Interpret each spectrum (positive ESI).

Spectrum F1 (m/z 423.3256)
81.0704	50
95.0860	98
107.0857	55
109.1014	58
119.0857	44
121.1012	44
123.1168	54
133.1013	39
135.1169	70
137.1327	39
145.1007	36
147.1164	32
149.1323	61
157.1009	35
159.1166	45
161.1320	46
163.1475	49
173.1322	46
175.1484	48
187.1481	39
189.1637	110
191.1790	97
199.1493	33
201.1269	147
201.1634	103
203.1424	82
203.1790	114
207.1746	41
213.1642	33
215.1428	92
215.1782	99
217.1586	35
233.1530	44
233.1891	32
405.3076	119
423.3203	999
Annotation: Low-mass fragments fit 173.1322 C13H17+, 161.1320 C12H17+, 159.1166 C12H15+, 157.1009 C12H13+, 149.1323 C11H17+, 147.1164 C11H15+, 145.1007 C11H13+, 137.1327 C10H17+, 135.1169 C10H15+, 133.1013 C10H13+, 123.1168 C9H15+, 121.1012 C9H13+, 119.0857 C9H11+, 109.1014 C8H13+, 107.0857 C8H11+, 95.0860 C7H11+, 81.0704 C6H9+. Formula: undetermined. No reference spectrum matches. Retention time: 6.2 min.

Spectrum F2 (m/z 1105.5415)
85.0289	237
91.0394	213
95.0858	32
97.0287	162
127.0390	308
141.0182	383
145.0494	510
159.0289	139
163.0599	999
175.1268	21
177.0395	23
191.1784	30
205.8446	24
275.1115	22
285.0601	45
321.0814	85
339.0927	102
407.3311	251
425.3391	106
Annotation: Tentatively Camellioside a, CC1(C)CCC2(O)C(=O)CC3(C)C(=CCC4C5(C)CCC(OC6OC(C(=O)O)C(O)C(OC7OC(CO)C(O)C(O)C7OC7OC(CO)C(O)C(O)C7O)C6OC6OC(CO)C(O)C(O)C6O)C(C)(C)C5CCC43C)C2C1 or a related isomer (C53H84O24, [M+H]+). Confidence 0.52. Retention time: 6.2 min.
Annotated peaks: 85.0289 C4H5O2+; 91.0394 C3H7O3+; 97.0287 C5H5O2+; 127.0390 C6H7O3+; 141.0182 C6H5O4+; 145.0494 C6H9O4+; 159.0289 C6H7O5+; 163.0599 C6H11O5+; 285.0601 C12H13O8+; 321.0814 C12H17O10+; 339.0927 C12H19O11+; 407.3311 C29H43O+
Possible structures for C53H84O24 [M+H]+ (probability): Camellioside a, CC1(C)CCC2(O)C(=O)CC3(C)C(=CCC4C5(C)CCC(OC6OC(C(=O)O)C(O)C(OC7OC(CO)C(O)C(O)C7OC7OC(CO)C(O)C(O)C7O)C6OC6OC(CO)C(O)C(O)C6O)C(C)(C)C5CCC43C)C2C1: 13%; Camellidin II, CC1(C)CCC2C(=O)CC3(C)C(=CCC4C5(C)CCC(OC6OC(C(=O)O)C(O)C(OC7OC(CO)C(O)C(O)C7OC7OC(CO)C(O)C(O)C7O)C6OC6OC(CO)C(O)C(O)C6O)C(C)(C)C5CCC43C)C2(O)C1: 13%; none of these: 74%

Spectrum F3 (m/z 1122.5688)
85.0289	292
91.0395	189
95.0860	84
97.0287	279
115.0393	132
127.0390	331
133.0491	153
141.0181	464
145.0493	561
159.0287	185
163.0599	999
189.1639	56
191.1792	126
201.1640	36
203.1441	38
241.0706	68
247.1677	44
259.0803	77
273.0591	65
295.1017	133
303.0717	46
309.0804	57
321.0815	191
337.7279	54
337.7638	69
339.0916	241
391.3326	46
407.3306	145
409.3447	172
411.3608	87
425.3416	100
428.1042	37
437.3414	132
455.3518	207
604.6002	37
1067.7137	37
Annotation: Tentatively CC1(C)CCC2C(=O)CC3(C)C(=CCC4C5(C)CCC(OC6OC(C(=O)O)C(OC7OC(CO)C(O)C(O)C7OC7OC(CO)C(O)C(O)C7O)C(O)C6OC6OC(CO)C(O)C(O)C6O)C(C)(C)C5CCC43C)C2(O)C1 or a related isomer (C53H84O24, [M+NH4]+). Likely class: Organooxygen compounds. Confidence 0.52. Retention time: 6.2 min.
Annotated peaks: 85.0289 C4H5O2+; 91.0395 C3H7O3+; 95.0860 C7H11+; 97.0287 C5H5O2+; 115.0393 C5H7O3+; 127.0390 C6H7O3+; 133.0491 C5H9O4+; 141.0181 C6H5O4+; 145.0493 C6H9O4+; 159.0287 C6H7O5+; 163.0599 C6H11O5+; 189.1639 C14H21+; 191.1792 C14H23+; 241.0706 C11H13O6+; 295.1017 C11H19O9+; 303.0717 C12H15O9+; 321.0815 C12H17O10+; 339.0916 C12H19O11+; 407.3306 C29H43O+; 411.3608 C29H47O+; 425.3416 C29H45O2+; 437.3414 C30H45O2+; 455.3518 C30H47O3+
Possible structures for C53H84O24 [M+NH4]+ (probability): Camellidin II, CC1(C)CCC2C(=O)CC3(C)C(=CCC4C5(C)CCC(OC6OC(C(=O)O)C(O)C(OC7OC(CO)C(O)C(O)C7OC7OC(CO)C(O)C(O)C7O)C6OC6OC(CO)C(O)C(O)C6O)C(C)(C)C5CCC43C)C2(O)C1: 20%; Camellioside a, CC1(C)CCC2(O)C(=O)CC3(C)C(=CCC4C5(C)CCC(OC6OC(C(=O)O)C(O)C(OC7OC(CO)C(O)C(O)C7OC7OC(CO)C(O)C(O)C7O)C6OC6OC(CO)C(O)C(O)C6O)C(C)(C)C5CCC43C)C2C1: 16%; CC1(C)CCC2C(=O)CC3(C)C(=CCC4C5(C)CCC(OC6OC(C(=O)O)C(O)C(O)C6OC6OC(CO)C(OC7OC(CO)C(O)C(O)C7OC7OC(CO)C(O)C(O)C7O)C(O)C6O)C(C)(C)C5CCC43C)C2(O)C1: 6%; CC1(C)CCC2C(=O)CC3(C)C(=CCC4C5(C)CCC(OC6OC(C(=O)O)C(OC7OC(CO)C(O)C(O)C7OC7OC(CO)C(O)C(O)C7O)C(O)C6OC6OC(CO)C(O)C(O)C6O)C(C)(C)C5CCC43C)C2(O)C1: 3%; CC1(C)CC(OC2OCC(O)C(O)C2O)C2(C)CCC3(C)C(=CC(=O)C4C5(C)CCC(OC6OC(C(=O)O)C(O)C(O)C6OC6OC(CO)C(O)C(OC7OC(CO)C(O)C(O)C7O)C6O)C(C)(CO)C5CCC43C)C2C1: 3%; none of these: 52%

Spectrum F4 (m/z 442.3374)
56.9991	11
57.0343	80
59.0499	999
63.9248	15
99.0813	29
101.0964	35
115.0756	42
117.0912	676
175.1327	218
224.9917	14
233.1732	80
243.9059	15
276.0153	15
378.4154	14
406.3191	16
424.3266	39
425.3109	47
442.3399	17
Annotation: [M+NH4]+ of C21H44O8, probably PPG (7), CC(O)COC(C)COC(C)COC(C)COC(C)COC(C)COC(C)CO. Likely class: Organooxygen compounds. Confidence 0.86. Retention time: 6.2 min.
Annotated peaks: 57.0343 C3H5O+; 59.0499 C3H7O+; 115.0756 C6H11O2+; 117.0912 C6H13O2+; 175.1327 C9H19O3+; 425.3109 C21H45O8+ (loss of NH3); 442.3399 precursor
Possible structures for C21H44O8 [M+NH4]+ (probability): PPG (7), CC(O)COC(C)COC(C)COC(C)COC(C)COC(C)COC(C)CO: 86%; CC(O)COCC(C)OCC(C)OCC(C)OCC(C)OCC(C)OCC(C)O: 3%; none of these: 11%

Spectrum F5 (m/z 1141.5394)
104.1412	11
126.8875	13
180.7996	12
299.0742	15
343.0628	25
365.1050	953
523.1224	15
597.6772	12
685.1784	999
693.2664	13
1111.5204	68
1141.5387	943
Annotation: Tentatively CC1(C)CCC2(CO)C(=O)CC3(C)C(=CCC4C5(C)CCC(OC6OC(C(=O)O)C(O)C(OC7OC(CO)C(O)C(O)C7OC7OC(CO)C(O)C(O)C7O)C6OC6OC(CO)C(O)C(O)C6O)C(C)(C)C5CCC43C)C2C1 or a related isomer (C54H86O24, [M+Na]+). Confidence 0.52. Retention time: 6.1 min.
Annotated peaks: 365.1050 C12H22NaO11+; 685.1784 C24H38NaO21+; 1141.5387 precursor
Possible structures for C54H86O24 [M+Na]+ (probability): CC1(C)CCC2(CO)C(=O)CC3(C)C(=CCC4C5(C)CCC(OC6OC(C(=O)O)C(O)C(OC7OC(CO)C(O)C(O)C7OC7OC(CO)C(O)C(O)C7O)C6OC6OC(CO)C(O)C(O)C6O)C(C)(C)C5CCC43C)C2C1: 14%; none of these: 86%

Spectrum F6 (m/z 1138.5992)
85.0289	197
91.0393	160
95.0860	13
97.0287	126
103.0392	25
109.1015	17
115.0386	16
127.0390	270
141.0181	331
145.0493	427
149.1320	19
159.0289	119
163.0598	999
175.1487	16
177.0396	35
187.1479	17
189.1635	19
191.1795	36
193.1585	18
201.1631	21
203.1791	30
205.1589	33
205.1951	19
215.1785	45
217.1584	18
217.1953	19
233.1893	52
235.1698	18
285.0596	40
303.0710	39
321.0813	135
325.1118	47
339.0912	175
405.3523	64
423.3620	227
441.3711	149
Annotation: Tentatively Camellioside D, CC1(C)CCC2(CO)C(O)CC3(C)C(=CCC4C5(C)CCC(OC6OC(C(=O)O)C(O)C(OC7OC(CO)C(O)C(O)C7OC7OC(CO)C(O)C(O)C7O)C6OC6OC(CO)C(O)C(O)C6O)C(C)(C)C5CCC43C)C2C1 or a related isomer (C54H88O24, [M+NH4]+). Likely class: Prenol lipids. Confidence 0.52. Retention time: 6.1 min.
Annotated peaks: 85.0289 C4H5O2+; 91.0393 C3H7O3+; 97.0287 C5H5O2+; 127.0390 C6H7O3+; 141.0181 C6H5O4+; 145.0493 C6H9O4+; 159.0289 C6H7O5+; 163.0598 C6H11O5+; 233.1893 C16H25O+; 321.0813 C12H17O10+; 339.0912 C12H19O11+; 405.3523 C30H45+; 423.3620 C30H47O+

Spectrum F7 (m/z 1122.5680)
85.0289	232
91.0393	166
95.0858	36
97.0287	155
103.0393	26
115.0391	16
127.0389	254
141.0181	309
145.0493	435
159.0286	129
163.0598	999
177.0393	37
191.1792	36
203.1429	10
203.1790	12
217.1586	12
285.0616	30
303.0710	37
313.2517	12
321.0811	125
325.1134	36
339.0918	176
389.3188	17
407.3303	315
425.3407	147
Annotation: Tentatively CC1(C)CCC2C(=O)CC3(C)C(=CCC4C5(C)CCC(OC6OC(C(=O)O)C(OC7OC(CO)C(O)C(O)C7OC7OC(CO)C(O)C(O)C7O)C(O)C6OC6OC(CO)C(O)C(O)C6O)C(C)(C)C5CCC43C)C2(O)C1 or a related isomer (C53H84O24, [M+NH4]+). Likely class: Organooxygen compounds. Confidence 0.53. Retention time: 6.2 min.
Annotated peaks: 85.0289 C4H5O2+; 91.0393 C3H7O3+; 97.0287 C5H5O2+; 127.0389 C6H7O3+; 141.0181 C6H5O4+; 145.0493 C6H9O4+; 159.0286 C6H7O5+; 163.0598 C6H11O5+; 321.0811 C12H17O10+; 339.0918 C12H19O11+; 407.3303 C29H43O+; 425.3407 C29H45O2+
Possible structures for C53H84O24 [M+NH4]+ (probability): Camellidin II, CC1(C)CCC2C(=O)CC3(C)C(=CCC4C5(C)CCC(OC6OC(C(=O)O)C(O)C(OC7OC(CO)C(O)C(O)C7OC7OC(CO)C(O)C(O)C7O)C6OC6OC(CO)C(O)C(O)C6O)C(C)(C)C5CCC43C)C2(O)C1: 20%; Camellioside a, CC1(C)CCC2(O)C(=O)CC3(C)C(=CCC4C5(C)CCC(OC6OC(C(=O)O)C(O)C(OC7OC(CO)C(O)C(O)C7OC7OC(CO)C(O)C(O)C7O)C6OC6OC(CO)C(O)C(O)C6O)C(C)(C)C5CCC43C)C2C1: 16%; CC1(C)CCC2C(=O)CC3(C)C(=CCC4C5(C)CCC(OC6OC(C(=O)O)C(O)C(O)C6OC6OC(CO)C(OC7OC(CO)C(O)C(O)C7OC7OC(CO)C(O)C(O)C7O)C(O)C6O)C(C)(C)C5CCC43C)C2(O)C1: 6%; CC1(C)CCC2C(=O)CC3(C)C(=CCC4C5(C)CCC(OC6OC(C(=O)O)C(OC7OC(CO)C(O)C(O)C7OC7OC(CO)C(O)C(O)C7O)C(O)C6OC6OC(CO)C(O)C(O)C6O)C(C)(C)C5CCC43C)C2(O)C1: 3%; CC1(C)CC(OC2OCC(O)C(O)C2O)C2(C)CCC3(C)C(=CC(=O)C4C5(C)CCC(OC6OC(C(=O)O)C(O)C(O)C6OC6OC(CO)C(O)C(OC7OC(CO)C(O)C(O)C7O)C6O)C(C)(CO)C5CCC43C)C2C1: 3%; none of these: 52%

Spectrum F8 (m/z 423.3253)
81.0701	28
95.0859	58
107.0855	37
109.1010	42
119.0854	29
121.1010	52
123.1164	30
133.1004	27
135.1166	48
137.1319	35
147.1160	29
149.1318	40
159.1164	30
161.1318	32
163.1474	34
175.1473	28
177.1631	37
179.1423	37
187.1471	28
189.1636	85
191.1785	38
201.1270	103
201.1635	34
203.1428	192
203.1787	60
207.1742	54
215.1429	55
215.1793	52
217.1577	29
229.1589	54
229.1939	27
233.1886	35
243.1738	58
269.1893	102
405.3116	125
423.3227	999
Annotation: Low-mass fragments fit 159.1164 C12H15+, 135.1166 C10H15+, 123.1164 C9H15+, 121.1010 C9H13+, 119.0854 C9H11+, 109.1010 C8H13+, 107.0855 C8H11+, 95.0859 C7H11+, 81.0701 C6H9+. Formula: undetermined. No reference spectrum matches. Retention time: 6.1 min.

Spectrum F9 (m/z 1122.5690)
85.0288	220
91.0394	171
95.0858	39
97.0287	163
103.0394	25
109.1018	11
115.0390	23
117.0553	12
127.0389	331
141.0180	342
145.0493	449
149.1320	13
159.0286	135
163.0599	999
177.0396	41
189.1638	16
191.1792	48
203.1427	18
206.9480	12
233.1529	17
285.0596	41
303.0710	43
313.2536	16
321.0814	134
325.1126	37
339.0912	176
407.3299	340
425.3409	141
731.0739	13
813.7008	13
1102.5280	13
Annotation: Tentatively CC1(C)CCC2C(=O)CC3(C)C(=CCC4C5(C)CCC(OC6OC(C(=O)O)C(OC7OC(CO)C(O)C(O)C7OC7OC(CO)C(O)C(O)C7O)C(O)C6OC6OC(CO)C(O)C(O)C6O)C(C)(C)C5CCC43C)C2(O)C1 or a related isomer (C53H84O24, [M+NH4]+). Likely class: Organooxygen compounds. Confidence 0.53. Retention time: 6.2 min.
Annotated peaks: 85.0288 C4H5O2+; 91.0394 C3H7O3+; 97.0287 C5H5O2+; 127.0389 C6H7O3+; 141.0180 C6H5O4+; 145.0493 C6H9O4+; 159.0286 C6H7O5+; 163.0599 C6H11O5+; 177.0396 C6H9O6+; 191.1792 C14H23+; 285.0596 C12H13O8+; 303.0710 C12H15O9+; 321.0814 C12H17O10+; 339.0912 C12H19O11+; 407.3299 C29H43O+; 425.3409 C29H45O2+
Possible structures for C53H84O24 [M+NH4]+ (probability): Camellidin II, CC1(C)CCC2C(=O)CC3(C)C(=CCC4C5(C)CCC(OC6OC(C(=O)O)C(O)C(OC7OC(CO)C(O)C(O)C7OC7OC(CO)C(O)C(O)C7O)C6OC6OC(CO)C(O)C(O)C6O)C(C)(C)C5CCC43C)C2(O)C1: 20%; Camellioside a, CC1(C)CCC2(O)C(=O)CC3(C)C(=CCC4C5(C)CCC(OC6OC(C(=O)O)C(O)C(OC7OC(CO)C(O)C(O)C7OC7OC(CO)C(O)C(O)C7O)C6OC6OC(CO)C(O)C(O)C6O)C(C)(C)C5CCC43C)C2C1: 16%; CC1(C)CCC2C(=O)CC3(C)C(=CCC4C5(C)CCC(OC6OC(C(=O)O)C(O)C(O)C6OC6OC(CO)C(OC7OC(CO)C(O)C(O)C7OC7OC(CO)C(O)C(O)C7O)C(O)C6O)C(C)(C)C5CCC43C)C2(O)C1: 6%; CC1(C)CCC2C(=O)CC3(C)C(=CCC4C5(C)CCC(OC6OC(C(=O)O)C(OC7OC(CO)C(O)C(O)C7OC7OC(CO)C(O)C(O)C7O)C(O)C6OC6OC(CO)C(O)C(O)C6O)C(C)(C)C5CCC43C)C2(O)C1: 3%; CC1(C)CC(OC2OCC(O)C(O)C2O)C2(C)CCC3(C)C(=CC(=O)C4C5(C)CCC(OC6OC(C(=O)O)C(O)C(O)C6OC6OC(CO)C(O)C(OC7OC(CO)C(O)C(O)C7O)C6O)C(C)(CO)C5CCC43C)C2C1: 3%; none of these: 52%

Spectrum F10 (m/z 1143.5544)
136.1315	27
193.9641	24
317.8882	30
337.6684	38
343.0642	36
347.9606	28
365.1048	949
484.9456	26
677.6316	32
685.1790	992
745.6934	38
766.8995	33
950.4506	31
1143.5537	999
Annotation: C54H88NaO24+; most likely C54H88O24 as [M+Na]+. No structure assigned. Likely class: Prenol lipids. Confidence 0.71. Retention time: 6.1 min.
Annotated peaks: 365.1048 C12H22NaO11+; 685.1790 C24H38NaO21+; 1143.5537 precursor

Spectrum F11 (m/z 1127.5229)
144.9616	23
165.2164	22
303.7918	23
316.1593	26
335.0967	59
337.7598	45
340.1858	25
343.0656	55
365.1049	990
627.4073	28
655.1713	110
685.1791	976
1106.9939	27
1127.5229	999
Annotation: Tentatively Camellidin II, CC1(C)CCC2C(=O)CC3(C)C(=CCC4C5(C)CCC(OC6OC(C(=O)O)C(O)C(OC7OC(CO)C(O)C(O)C7OC7OC(CO)C(O)C(O)C7O)C6OC6OC(CO)C(O)C(O)C6O)C(C)(C)C5CCC43C)C2(O)C1 or a related isomer (C53H84O24, [M+Na]+). Likely class: Organooxygen compounds. Confidence 0.51. Retention time: 6.2 min.
Annotated peaks: 335.0967 C13H19O10+; 343.0656 C14H15O10+; 365.1049 C12H22NaO11+; 685.1791 C24H38NaO21+; 1127.5229 precursor
Possible structures for C53H84O24 [M+Na]+ (probability): Camellidin II, CC1(C)CCC2C(=O)CC3(C)C(=CCC4C5(C)CCC(OC6OC(C(=O)O)C(O)C(OC7OC(CO)C(O)C(O)C7OC7OC(CO)C(O)C(O)C7O)C6OC6OC(CO)C(O)C(O)C6O)C(C)(C)C5CCC43C)C2(O)C1: 39%; Camellioside a, CC1(C)CCC2(O)C(=O)CC3(C)C(=CCC4C5(C)CCC(OC6OC(C(=O)O)C(O)C(OC7OC(CO)C(O)C(O)C7OC7OC(CO)C(O)C(O)C7O)C6OC6OC(CO)C(O)C(O)C6O)C(C)(C)C5CCC43C)C2C1: 16%; CC1(C)CCC2C(=O)CC3(C)C(=CCC4C5(C)CCC(OC6OC(C(=O)O)C(OC7OC(CO)C(O)C(O)C7OC7OC(CO)C(O)C(O)C7O)C(O)C6OC6OC(CO)C(O)C(O)C6O)C(C)(C)C5CCC43C)C2(O)C1: 7%; CC1(C)CCC2C(=O)CC3(C)C(=CCC4C5(C)CCC(OC6OC(C(=O)O)C(O)C(O)C6OC6OC(CO)C(OC7OC(CO)C(O)C(O)C7OC7OC(CO)C(O)C(O)C7O)C(O)C6O)C(C)(C)C5CCC43C)C2(O)C1: 6%; none of these: 32%

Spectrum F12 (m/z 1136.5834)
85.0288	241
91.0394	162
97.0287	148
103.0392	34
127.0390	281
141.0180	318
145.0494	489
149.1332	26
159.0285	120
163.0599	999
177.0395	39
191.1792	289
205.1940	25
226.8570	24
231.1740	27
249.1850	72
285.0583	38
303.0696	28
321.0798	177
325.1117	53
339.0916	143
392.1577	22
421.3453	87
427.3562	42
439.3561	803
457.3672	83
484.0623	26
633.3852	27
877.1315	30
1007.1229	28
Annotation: Tentatively Calendulaglycoside A, CC1(C)CCC2(C(=O)OC3OC(CO)C(O)C(O)C3O)CCC3(C)C(=CCC4C5(C)CCC(OC6OC(C(=O)O)C(O)C(OC7OC(CO)C(O)C(O)C7O)C6OC6OC(CO)C(O)C(O)C6O)C(C)(C)C5CCC43C)C2C1 or a related isomer (C54H86O24, [M+NH4]+). Likely class: Prenol lipids. Confidence 0.52. Retention time: 6.2 min.
Annotated peaks: 85.0288 C4H5O2+; 91.0394 C3H7O3+; 97.0287 C5H5O2+; 127.0390 C6H7O3+; 141.0180 C6H5O4+; 145.0494 C6H9O4+; 159.0285 C6H7O5+; 163.0599 C6H11O5+; 191.1792 C14H23+; 249.1850 C16H25O2+; 339.0916 C12H19O11+; 421.3453 C30H45O+; 427.3562 C29H47O2+; 439.3561 C30H47O2+; 457.3672 C30H49O3+
Possible structures for C54H86O24 [M+NH4]+ (probability): Calendulaglycoside A, CC1(C)CCC2(C(=O)OC3OC(CO)C(O)C(O)C3O)CCC3(C)C(=CCC4C5(C)CCC(OC6OC(C(=O)O)C(O)C(OC7OC(CO)C(O)C(O)C7O)C6OC6OC(CO)C(O)C(O)C6O)C(C)(C)C5CCC43C)C2C1: 14%; CC1(C)CCC2(C(=O)OC3OC(CO)C(O)C(O)C3O)CCC3(C)C(=CCC4C5(C)CCC(OC6OC(C(=O)O)C(OC7OC(CO)C(O)C(O)C7O)C(OC7OC(CO)C(O)C(O)C7O)C6O)C(C)(C)C5CCC43C)C2C1: 13%; CC1(C)CCC2(CO)C(=O)CC3(C)C(=CCC4C5(C)CCC(OC6OC(C(=O)O)C(O)C(OC7OC(CO)C(O)C(O)C7OC7OC(CO)C(O)C(O)C7O)C6OC6OC(CO)C(O)C(O)C6O)C(C)(C)C5CCC43C)C2C1: 12%; Sandrosaponin IX, CC1(C)CCC2(C(=O)OC3OC(CO)C(O)C(O)C3O)CCC3(C)C(=CCC4C5(C)CCC(OC6OC(C(=O)O)C(O)C(O)C6OC6OC(CO)C(O)C(O)C6OC6OC(CO)C(O)C(O)C6O)C(C)(C)C5CCC43C)C2C1: 11%; none of these: 50%

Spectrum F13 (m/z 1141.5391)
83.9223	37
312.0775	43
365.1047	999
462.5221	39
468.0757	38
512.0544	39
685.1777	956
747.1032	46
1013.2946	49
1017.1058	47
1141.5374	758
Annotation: Ion formula probably C54H86NaO24+. Confidence 0.74. Retention time: 6.2 min.
Annotated peaks: 365.1047 C12H22NaO11+; 685.1777 C24H38NaO21+; 1141.5374 precursor
Possible structures for C54H86O24 [M+Na]+ (probability): Camellioside F, CC1(C)CCC2(C=O)C(O)CC3(C)C(=CCC4C5(C)CCC(OC6OC(C(=O)O)C(O)C(OC7OC(CO)C(O)C(O)C7OC7OC(CO)C(O)C(O)C7O)C6OC6OC(CO)C(O)C(O)C6O)C(C)(C)C5CCC43C)C2C1: 4%; CC1OC(OC2C(CO)OC(OCC3OC(OC(=O)C45CCC(C)(C)CC4C4=CCC6C7(C)CCC(OC8OC(C(=O)O)C(O)C(O)C8O)C(C)(CO)C7CCC6(C)C4(C)CC5)C(O)C(O)C3O)C(O)C2O)C(O)C(O)C1O: 4%; CC1(C)CCC2(C(=O)OC3OC(COC4OC(CO)C(O)C(O)C4O)C(O)C(O)C3O)CCC3(C)C(=CCC4C5(C)CCC(OC6OC(C(=O)O)C(O)C(O)C6OC6OC(CO)C(O)C(O)C6O)C(C)(C)C5CCC43C)C2C1: 3%; CC1(C)CCC2(C(=O)OC3OC(COC4OC(C(=O)O)C(O)C(O)C4O)C(O)C(O)C3O)CCC3(C)C(=CCC4C5(C)CCC(OC6OC(CO)C(O)C(OC7OC(CO)C(O)C(O)C7O)C6O)C(C)(C)C5CCC43C)C2C1 (in silico): 3%; none of these: 86%

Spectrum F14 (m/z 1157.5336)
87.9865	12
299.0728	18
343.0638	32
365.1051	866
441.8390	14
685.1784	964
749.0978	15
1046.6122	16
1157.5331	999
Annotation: Ion formula probably C54H86NaO25+. Confidence 0.81. Retention time: 6.1 min.
Annotated peaks: 365.1051 C12H22NaO11+; 685.1784 C24H38NaO21+; 1157.5331 precursor
Possible structures for C54H86O25 [M+Na]+ (probability): CC1OC(OC2C(CO)OC(OCC3OC(OC(=O)C45CCC(C)(C)CC4C4=CCC6C7(C)CC(O)C(O)C(C)(C(=O)O)C7CCC6(C)C4(C)CC5)C(OC4OC(CO)C(O)C(O)C4O)C(O)C3O)C(O)C2O)C(O)C(O)C1O: 4%; Glanduloside A, CC1(C)CCC2(C(=O)OC3OC(COC4OC(CO)C(O)C(O)C4O)C(O)C(OC4OC(CO)C(O)C(O)C4O)C3O)CCC3(C)C(=CCC4C5(C)CCC(O)C(C)(C(=O)OC6OC(CO)C(O)C(O)C6O)C5CCC43C)C2C1: 3%; CC1(C)CCC2(C(=O)OC3OC(COC4OC(CO)C(O)C(O)C4O)C(O)C(O)C3O)CCC3(C)C(=CCC4C5(C)CCC(OC6OC(C(=O)O)C(O)C(O)C6OC6OC(CO)C(O)C(O)C6O)C(C)(CO)C5CCC43C)C2C1: 3%; none of these: 90%

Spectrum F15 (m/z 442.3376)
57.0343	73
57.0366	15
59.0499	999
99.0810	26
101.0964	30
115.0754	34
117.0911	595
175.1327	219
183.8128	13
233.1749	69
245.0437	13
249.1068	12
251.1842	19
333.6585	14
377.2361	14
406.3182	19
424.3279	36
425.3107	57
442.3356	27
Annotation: [M+NH4]+ of C21H44O8, probably PPG (7), CC(O)COC(C)COC(C)COC(C)COC(C)COC(C)COC(C)CO. Likely class: Organooxygen compounds. Confidence 0.86. Retention time: 6.2 min.
Annotated peaks: 57.0343 C3H5O+; 59.0499 C3H7O+; 117.0911 C6H13O2+; 175.1327 C9H19O3+; 233.1749 C12H25O4+; 425.3107 C21H45O8+ (loss of NH3); 442.3356 precursor
Possible structures for C21H44O8 [M+NH4]+ (probability): PPG (7), CC(O)COC(C)COC(C)COC(C)COC(C)COC(C)COC(C)CO: 86%; CC(O)COCC(C)OCC(C)OCC(C)OCC(C)OCC(C)OCC(C)O: 3%; none of these: 11%

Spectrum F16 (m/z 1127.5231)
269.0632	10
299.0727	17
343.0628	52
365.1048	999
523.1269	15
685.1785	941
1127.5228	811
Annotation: Tentatively Camellidin II, CC1(C)CCC2C(=O)CC3(C)C(=CCC4C5(C)CCC(OC6OC(C(=O)O)C(O)C(OC7OC(CO)C(O)C(O)C7OC7OC(CO)C(O)C(O)C7O)C6OC6OC(CO)C(O)C(O)C6O)C(C)(C)C5CCC43C)C2(O)C1 or a related isomer (C53H84O24, [M+Na]+). Likely class: Organooxygen compounds. Confidence 0.51. Retention time: 6.2 min.
Annotated peaks: 343.0628 C12H16NaO10+; 365.1048 C12H22NaO11+; 685.1785 C24H38NaO21+; 1127.5228 precursor
Possible structures for C53H84O24 [M+Na]+ (probability): Camellidin II, CC1(C)CCC2C(=O)CC3(C)C(=CCC4C5(C)CCC(OC6OC(C(=O)O)C(O)C(OC7OC(CO)C(O)C(O)C7OC7OC(CO)C(O)C(O)C7O)C6OC6OC(CO)C(O)C(O)C6O)C(C)(C)C5CCC43C)C2(O)C1: 39%; Camellioside a, CC1(C)CCC2(O)C(=O)CC3(C)C(=CCC4C5(C)CCC(OC6OC(C(=O)O)C(O)C(OC7OC(CO)C(O)C(O)C7OC7OC(CO)C(O)C(O)C7O)C6OC6OC(CO)C(O)C(O)C6O)C(C)(C)C5CCC43C)C2C1: 16%; CC1(C)CCC2C(=O)CC3(C)C(=CCC4C5(C)CCC(OC6OC(C(=O)O)C(OC7OC(CO)C(O)C(O)C7OC7OC(CO)C(O)C(O)C7O)C(O)C6OC6OC(CO)C(O)C(O)C6O)C(C)(C)C5CCC43C)C2(O)C1: 7%; CC1(C)CCC2C(=O)CC3(C)C(=CCC4C5(C)CCC(OC6OC(C(=O)O)C(O)C(O)C6OC6OC(CO)C(OC7OC(CO)C(O)C(O)C7OC7OC(CO)C(O)C(O)C7O)C(O)C6O)C(C)(C)C5CCC43C)C2(O)C1: 6%; none of these: 32%

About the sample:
Species: Camellia japonica
MS platform: Orbitrap Fusion
Material: flower
Setting: botanical garden, adult live plants
Dataset: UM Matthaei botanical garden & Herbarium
